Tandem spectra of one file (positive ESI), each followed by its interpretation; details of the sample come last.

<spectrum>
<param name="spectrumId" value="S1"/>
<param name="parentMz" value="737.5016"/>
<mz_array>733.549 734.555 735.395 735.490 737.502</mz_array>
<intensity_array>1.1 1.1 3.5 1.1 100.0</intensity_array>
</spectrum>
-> Ion formula C36H74NaO13+; adduct and structure open. This ion alone may not settle the call. Retention time: 6.3 min.

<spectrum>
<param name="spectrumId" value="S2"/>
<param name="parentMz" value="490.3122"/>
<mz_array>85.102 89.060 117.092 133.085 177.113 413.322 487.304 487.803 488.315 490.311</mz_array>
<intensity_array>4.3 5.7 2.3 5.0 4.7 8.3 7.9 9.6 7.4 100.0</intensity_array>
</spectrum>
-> Low-mass fragments fit 89.060 C4H9O2+. No confident formula. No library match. Retention time: 6.3 min.

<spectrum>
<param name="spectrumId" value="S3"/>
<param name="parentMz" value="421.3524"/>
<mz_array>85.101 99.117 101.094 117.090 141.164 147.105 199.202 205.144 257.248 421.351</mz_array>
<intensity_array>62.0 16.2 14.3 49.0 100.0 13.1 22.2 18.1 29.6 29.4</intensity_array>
<annotation>"C6H13+" "C7H15+" "" "" "C10H21+" "" "" "" "C16H33O2+ (loss of C7H16O4)" "C23H49O6+ (precursor)"</annotation>
</spectrum>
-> Likely formula C23H48O6 ([M+H]+, ion C23H49O6+). A better scan would help confirm this. Estimated probability 0.71. Retention time: 6.7 min.

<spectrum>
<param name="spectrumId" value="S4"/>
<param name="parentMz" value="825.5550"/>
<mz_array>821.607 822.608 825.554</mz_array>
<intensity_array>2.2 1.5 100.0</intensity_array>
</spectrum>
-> Tentative composition C40H82NaO15+. This ion alone may not settle the call. Retention time: 6.3 min.

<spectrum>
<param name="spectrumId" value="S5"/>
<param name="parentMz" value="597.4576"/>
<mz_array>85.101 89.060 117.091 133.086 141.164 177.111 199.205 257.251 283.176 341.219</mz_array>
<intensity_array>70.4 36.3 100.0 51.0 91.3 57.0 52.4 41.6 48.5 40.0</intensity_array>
<annotation>"C6H13+" "C4H9O2+" "C6H13O2+" "C6H13O3+" "C10H21+" "" "C13H27O+" "" "C12H27O7+" ""</annotation>
</spectrum>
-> Tentatively CCCCCCCCCCOCC(C)OCC(C)OCC(C)OCCOCCOCCOCCOCCOCCO or a related isomer (C31H64O10, [M+H]+). Estimated probability 0.70. Retention time: 6.7 min.
Ranked candidates for C31H64O10 [M+H]+: 0.70 CCCCCCCCCCOCC(C)OCC(C)OCC(C)OCCOCCOCCOCCOCCOCCO | 0.30 not listed

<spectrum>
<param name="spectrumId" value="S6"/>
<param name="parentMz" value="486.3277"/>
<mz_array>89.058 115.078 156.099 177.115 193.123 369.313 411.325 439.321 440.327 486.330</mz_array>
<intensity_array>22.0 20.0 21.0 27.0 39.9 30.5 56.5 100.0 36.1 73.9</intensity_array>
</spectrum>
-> Tentative composition C30H45O5+. What was isolated is the M+1 isotope of that ion. Retention time: 6.5 min.

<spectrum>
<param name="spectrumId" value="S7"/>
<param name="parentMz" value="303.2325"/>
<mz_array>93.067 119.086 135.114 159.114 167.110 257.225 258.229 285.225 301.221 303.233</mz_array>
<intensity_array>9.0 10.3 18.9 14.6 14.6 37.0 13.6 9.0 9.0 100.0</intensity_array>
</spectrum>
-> Ion formula C20H31O2+; adduct and structure open. Retention time: 6.8 min.

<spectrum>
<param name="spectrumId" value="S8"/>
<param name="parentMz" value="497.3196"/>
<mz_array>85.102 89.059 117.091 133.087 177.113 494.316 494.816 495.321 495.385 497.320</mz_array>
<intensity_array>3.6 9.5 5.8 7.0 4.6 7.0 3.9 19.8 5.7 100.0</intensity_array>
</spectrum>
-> Low-mass fragments fit 117.091 C6H13O2+, 89.059 C4H9O2+, 85.102 C6H13+. No confident formula. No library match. Retention time: 6.5 min.

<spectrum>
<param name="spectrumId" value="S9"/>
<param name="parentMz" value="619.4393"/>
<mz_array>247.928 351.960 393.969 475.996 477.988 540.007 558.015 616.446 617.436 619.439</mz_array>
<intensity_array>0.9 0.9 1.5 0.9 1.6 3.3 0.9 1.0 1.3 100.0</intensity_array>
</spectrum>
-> Ion formula C31H64NaO10+; adduct and structure open. This ion alone may not settle the call. Retention time: 6.6 min.

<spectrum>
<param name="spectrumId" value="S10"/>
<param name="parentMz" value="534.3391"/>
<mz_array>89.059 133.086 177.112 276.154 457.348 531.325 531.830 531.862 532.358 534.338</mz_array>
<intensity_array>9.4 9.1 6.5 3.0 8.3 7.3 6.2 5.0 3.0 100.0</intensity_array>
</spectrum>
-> Low-mass fragments fit 89.059 C4H9O2+. No confident formula. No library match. Retention time: 6.3 min.

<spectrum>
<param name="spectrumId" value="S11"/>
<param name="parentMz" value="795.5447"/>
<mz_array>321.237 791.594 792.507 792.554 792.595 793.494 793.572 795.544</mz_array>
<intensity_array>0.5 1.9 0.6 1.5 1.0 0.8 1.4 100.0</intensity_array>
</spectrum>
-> Tentative composition C39H80NaO14+. This ion alone may not settle the call. Retention time: 6.6 min.

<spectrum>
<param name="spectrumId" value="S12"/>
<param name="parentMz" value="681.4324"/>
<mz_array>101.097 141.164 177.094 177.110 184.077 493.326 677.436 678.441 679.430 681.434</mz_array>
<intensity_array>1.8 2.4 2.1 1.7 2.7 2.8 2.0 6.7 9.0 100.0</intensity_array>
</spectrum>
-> Low-mass fragments fit 141.164 C10H21+. No confident formula. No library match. Retention time: 6.6 min.

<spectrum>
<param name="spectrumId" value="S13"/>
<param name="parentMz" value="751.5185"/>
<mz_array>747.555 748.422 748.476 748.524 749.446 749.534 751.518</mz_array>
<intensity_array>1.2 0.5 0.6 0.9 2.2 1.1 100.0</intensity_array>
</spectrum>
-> Tentative composition C37H76NaO13+. This ion alone may not settle the call. Retention time: 6.6 min.

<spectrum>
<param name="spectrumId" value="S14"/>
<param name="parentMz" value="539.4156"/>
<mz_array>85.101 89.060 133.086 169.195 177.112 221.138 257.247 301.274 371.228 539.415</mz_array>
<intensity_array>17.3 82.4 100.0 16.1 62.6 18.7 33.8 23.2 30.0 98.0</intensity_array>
<annotation>"C6H13+" "C4H9O2+" "C6H13O3+" "C12H25+" "C8H17O4+" "C10H21O5+" "C16H33O2+" "C18H37O3+" "C16H35O9+ (loss of C12H24)" "C28H59O9+ (precursor)"</annotation>
</spectrum>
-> Tentatively Octaethylene glycol monododecyl ether, CCCCCCCCCCCCOCCOCCOCCOCCOCCOCCOCCOCCO or a related isomer (C28H58O9, [M+H]+). Estimated probability 0.51. Retention time: 6.4 min.
Ranked candidates for C28H58O9 [M+H]+: 0.51 Octaethylene glycol monododecyl ether, CCCCCCCCCCCCOCCOCCOCCOCCOCCOCCOCCOCCO | 0.49 not listed

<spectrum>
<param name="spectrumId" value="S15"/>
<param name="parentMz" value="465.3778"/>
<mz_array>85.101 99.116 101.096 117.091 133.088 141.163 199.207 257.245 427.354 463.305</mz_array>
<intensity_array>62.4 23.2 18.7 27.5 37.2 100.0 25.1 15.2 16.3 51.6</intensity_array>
<annotation>"C6H13+" "C7H15+" "C6H13O+" "C6H13O2+" "" "C10H21+" "" "" "" ""</annotation>
</spectrum>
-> Likely formula C25H52O7 ([M+H]+, ion C25H53O7+). A better scan would help confirm this. Estimated probability 0.81. Retention time: 6.7 min.
Ranked candidates for C25H52O7 [M+H]+: 0.31 CCCCCCCCCCCCCOCCOCCOCCOCCOCCOCCO | 0.03 CCCCCCC(CCCCC)COCCOCCOCCOCCOCCOCCO | 0.03 CCCCCCCC(CCCCC)OCCOCCOCCOCCOCCOCCO | 0.63 not listed

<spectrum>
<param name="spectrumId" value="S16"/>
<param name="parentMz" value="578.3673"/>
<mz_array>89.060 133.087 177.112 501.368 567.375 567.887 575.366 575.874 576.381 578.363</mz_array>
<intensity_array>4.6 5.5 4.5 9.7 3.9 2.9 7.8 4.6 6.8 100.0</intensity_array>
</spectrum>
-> Low-mass fragments fit 89.060 C4H9O2+. No confident formula. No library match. Retention time: 6.3 min.

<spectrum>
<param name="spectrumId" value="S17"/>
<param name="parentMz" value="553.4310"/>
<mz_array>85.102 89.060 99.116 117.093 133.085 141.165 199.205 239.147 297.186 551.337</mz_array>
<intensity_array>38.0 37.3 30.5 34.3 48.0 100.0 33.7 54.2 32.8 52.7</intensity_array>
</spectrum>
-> Likely formula C29H60O9 ([M+H]+, ion C29H61O9+). Retention time: 6.7 min.

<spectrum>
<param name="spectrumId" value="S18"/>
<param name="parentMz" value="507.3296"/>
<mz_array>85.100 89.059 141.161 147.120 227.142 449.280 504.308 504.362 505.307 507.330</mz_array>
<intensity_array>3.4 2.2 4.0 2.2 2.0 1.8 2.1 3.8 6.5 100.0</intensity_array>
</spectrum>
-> Tentative composition C29H47O7+. A better scan would help confirm this. Retention time: 6.3 min.

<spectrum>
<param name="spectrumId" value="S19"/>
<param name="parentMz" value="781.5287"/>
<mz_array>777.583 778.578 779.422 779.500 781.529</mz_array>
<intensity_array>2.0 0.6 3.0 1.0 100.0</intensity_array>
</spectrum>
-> Tentative composition C38H78NaO14+. This ion alone may not settle the call. Retention time: 6.3 min.

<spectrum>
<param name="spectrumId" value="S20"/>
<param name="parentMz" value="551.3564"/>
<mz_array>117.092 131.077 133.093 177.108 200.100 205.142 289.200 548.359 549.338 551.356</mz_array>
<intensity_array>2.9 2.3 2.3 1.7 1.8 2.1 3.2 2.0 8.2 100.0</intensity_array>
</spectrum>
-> Tentative composition C29H52NaO8+. This ion alone may not settle the call. Retention time: 6.3 min.

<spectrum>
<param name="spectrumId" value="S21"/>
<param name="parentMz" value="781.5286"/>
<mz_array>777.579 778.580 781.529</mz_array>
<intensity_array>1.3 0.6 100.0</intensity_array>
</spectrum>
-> Tentative composition C38H78NaO14+. This ion alone may not settle the call. Retention time: 6.4 min.

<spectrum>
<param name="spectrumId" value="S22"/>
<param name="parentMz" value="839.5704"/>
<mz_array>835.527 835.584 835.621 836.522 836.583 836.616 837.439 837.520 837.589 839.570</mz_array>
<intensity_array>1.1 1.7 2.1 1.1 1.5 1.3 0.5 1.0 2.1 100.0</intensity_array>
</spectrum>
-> Tentative composition C41H84NaO15+. This ion alone may not settle the call. Retention time: 6.6 min.

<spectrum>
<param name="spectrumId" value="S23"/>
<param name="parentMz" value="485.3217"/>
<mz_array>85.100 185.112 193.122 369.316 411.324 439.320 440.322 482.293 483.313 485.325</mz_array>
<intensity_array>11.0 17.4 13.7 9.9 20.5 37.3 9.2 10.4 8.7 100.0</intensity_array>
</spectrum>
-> Tentative composition C28H46NaO5+. A better scan would help confirm this. Retention time: 6.6 min.

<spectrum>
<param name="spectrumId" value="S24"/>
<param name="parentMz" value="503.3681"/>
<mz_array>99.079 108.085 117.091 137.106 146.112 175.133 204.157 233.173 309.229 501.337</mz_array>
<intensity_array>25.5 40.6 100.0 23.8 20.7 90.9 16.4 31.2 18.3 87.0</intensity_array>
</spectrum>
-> Low-mass fragments fit 117.091 C6H13O2+. No confident formula. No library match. Retention time: 6.6 min.

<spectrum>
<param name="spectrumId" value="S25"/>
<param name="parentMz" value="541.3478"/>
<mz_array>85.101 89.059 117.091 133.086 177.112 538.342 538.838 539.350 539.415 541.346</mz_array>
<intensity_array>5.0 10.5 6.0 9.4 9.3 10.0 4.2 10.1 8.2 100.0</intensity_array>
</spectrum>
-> Low-mass fragments fit 133.086 C6H13O3+, 89.059 C4H9O2+, 85.101 C6H13+. No confident formula. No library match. Retention time: 6.5 min.

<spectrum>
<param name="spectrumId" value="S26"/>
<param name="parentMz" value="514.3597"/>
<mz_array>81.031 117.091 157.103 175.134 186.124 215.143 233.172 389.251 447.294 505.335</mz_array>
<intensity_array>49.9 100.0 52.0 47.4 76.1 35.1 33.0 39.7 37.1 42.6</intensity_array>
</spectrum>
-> Low-mass fragments fit 117.091 C6H13O2+. No confident formula. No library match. Retention time: 6.7 min.

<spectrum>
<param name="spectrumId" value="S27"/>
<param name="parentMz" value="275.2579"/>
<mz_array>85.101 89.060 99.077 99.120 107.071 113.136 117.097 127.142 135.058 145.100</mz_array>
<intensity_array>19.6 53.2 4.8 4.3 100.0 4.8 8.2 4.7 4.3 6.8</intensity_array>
<annotation>"C6H13+ (loss of C10H22O3)" "" "" "" "C4H11O3+ (loss of C12H24)" "" "" "" "" ""</annotation>
</spectrum>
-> Tentative composition C16H35O3+. A better scan would help confirm this. Estimated probability 0.69. Retention time: 6.5 min.
Ranked candidates for C16H34O3 [M+H]+: 0.21 2-(2-dodecoxyethoxy)ethanol, CCCCCCCCCCCCOCCOCCO | 0.79 not listed

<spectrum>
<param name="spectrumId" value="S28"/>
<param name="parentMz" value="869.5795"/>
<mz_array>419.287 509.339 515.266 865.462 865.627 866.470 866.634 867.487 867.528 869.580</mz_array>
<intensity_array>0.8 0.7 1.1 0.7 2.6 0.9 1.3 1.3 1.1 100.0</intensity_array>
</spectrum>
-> Tentative composition C42H86NaO16+. This ion alone may not settle the call. Retention time: 6.3 min.

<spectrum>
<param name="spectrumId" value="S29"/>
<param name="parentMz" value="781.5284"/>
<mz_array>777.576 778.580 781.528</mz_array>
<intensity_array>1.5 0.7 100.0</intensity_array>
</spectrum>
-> Tentative composition C38H78NaO14+. This ion alone may not settle the call. Retention time: 6.3 min.

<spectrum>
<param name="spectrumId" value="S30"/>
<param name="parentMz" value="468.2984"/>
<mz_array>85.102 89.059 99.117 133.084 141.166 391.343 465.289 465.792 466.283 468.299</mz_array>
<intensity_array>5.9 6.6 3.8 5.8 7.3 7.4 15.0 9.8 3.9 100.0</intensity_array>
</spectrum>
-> Low-mass fragments fit 99.117 C7H15+, 89.059 C4H9O2+. No confident formula. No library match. Retention time: 6.3 min.

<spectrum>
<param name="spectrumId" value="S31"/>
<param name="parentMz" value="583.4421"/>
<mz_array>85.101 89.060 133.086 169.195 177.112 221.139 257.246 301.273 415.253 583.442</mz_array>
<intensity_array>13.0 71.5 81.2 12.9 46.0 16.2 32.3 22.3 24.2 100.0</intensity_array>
<annotation>"C6H13+" "C4H9O2+" "C6H13O3+" "C12H25+" "C8H17O4+" "C10H21O5+" "" "C18H37O3+" "C18H39O10+ (loss of C12H24)" "C30H63O10+ (precursor)"</annotation>
</spectrum>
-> Tentatively Polidocanol, CCCCCCCCCCCCOCCOCCOCCOCCOCCOCCOCCOCCOCCO or a related isomer (C30H62O10, [M+H]+). Likely class: Organooxygen compounds. Estimated probability 0.58. Retention time: 6.4 min.
Ranked candidates for C30H62O10 [M+H]+: 0.58 Polidocanol, CCCCCCCCCCCCOCCOCCOCCOCCOCCOCCOCCOCCOCCO | 0.42 not listed

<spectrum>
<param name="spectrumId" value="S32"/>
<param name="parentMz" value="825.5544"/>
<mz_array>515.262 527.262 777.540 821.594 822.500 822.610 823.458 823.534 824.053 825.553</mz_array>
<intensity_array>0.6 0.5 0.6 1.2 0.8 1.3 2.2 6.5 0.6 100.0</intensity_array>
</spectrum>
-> Tentative composition C40H82NaO15+. This ion alone may not settle the call. Retention time: 6.3 min.

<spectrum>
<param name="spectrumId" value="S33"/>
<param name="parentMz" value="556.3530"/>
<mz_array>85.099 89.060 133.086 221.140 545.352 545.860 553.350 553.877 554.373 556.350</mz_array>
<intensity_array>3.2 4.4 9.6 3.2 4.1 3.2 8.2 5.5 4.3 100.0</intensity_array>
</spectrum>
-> Low-mass fragments fit 89.060 C4H9O2+. No confident formula. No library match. Retention time: 6.3 min.

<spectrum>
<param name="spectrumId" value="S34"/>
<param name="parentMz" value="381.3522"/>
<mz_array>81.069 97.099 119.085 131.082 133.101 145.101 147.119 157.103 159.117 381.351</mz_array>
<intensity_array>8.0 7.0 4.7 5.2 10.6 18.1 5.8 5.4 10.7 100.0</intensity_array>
<annotation>"C6H9+" "" "C9H11+" "" "C10H13+" "C11H13+" "" "" "C12H15+" "C28H45+ (precursor)"</annotation>
</spectrum>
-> Tentative composition C28H45+. Estimated probability 0.67. Retention time: 6.7 min.
